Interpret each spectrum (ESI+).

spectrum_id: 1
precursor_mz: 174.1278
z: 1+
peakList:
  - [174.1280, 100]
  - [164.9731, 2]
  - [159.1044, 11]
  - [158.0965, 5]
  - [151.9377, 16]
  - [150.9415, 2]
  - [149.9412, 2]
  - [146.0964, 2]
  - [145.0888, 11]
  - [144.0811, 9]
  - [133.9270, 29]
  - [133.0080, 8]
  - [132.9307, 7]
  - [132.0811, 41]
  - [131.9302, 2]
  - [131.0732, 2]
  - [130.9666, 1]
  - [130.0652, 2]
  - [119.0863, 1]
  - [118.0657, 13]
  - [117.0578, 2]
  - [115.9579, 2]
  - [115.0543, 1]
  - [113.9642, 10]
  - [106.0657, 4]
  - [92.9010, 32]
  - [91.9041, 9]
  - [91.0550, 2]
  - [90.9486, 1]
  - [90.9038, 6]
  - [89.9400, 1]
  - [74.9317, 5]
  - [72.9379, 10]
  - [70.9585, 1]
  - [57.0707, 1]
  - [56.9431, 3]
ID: [M+H]+ of C12H15N, probably 2,2,4-Trimethyl-1,2-dihydroquinoline, CC1=CC(C)(C)Nc2ccccc21. Observed at 58 s. CE 30.

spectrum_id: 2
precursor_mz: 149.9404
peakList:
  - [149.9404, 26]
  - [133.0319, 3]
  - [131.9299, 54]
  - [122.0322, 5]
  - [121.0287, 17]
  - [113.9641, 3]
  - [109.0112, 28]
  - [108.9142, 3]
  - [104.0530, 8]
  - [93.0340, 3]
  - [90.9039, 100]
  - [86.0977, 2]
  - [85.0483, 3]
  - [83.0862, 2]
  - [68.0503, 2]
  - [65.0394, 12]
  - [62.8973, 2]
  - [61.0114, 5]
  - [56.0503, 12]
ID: Precursor loses H2O to 131.9299. The spectrum may be mixed. Observed at 59 s. CE 30.

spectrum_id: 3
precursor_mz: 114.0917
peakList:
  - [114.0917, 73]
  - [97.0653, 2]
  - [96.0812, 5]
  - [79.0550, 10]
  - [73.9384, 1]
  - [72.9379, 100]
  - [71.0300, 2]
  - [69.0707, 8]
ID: Ion formula probably C6H12NO+. Much of the strong signal is not assigned to this ion. The spectrum may be mixed. Observed at 60 s. CE 30.

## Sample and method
Organism or sample type: Homo sapiens
Acquired on: Thermo Q Exactive Orbitrap
Method: positive mode, reversed phase
Strain: 5637 bladder cancer cell line
Time: 24 h
Material: cultured cells
This injection: treatment: Hypoxia plus glucose restriction; chromatography: Reversed phase; Acquity UPLC HSS T3 (150 x 2.1mm,1.8um)
Dataset: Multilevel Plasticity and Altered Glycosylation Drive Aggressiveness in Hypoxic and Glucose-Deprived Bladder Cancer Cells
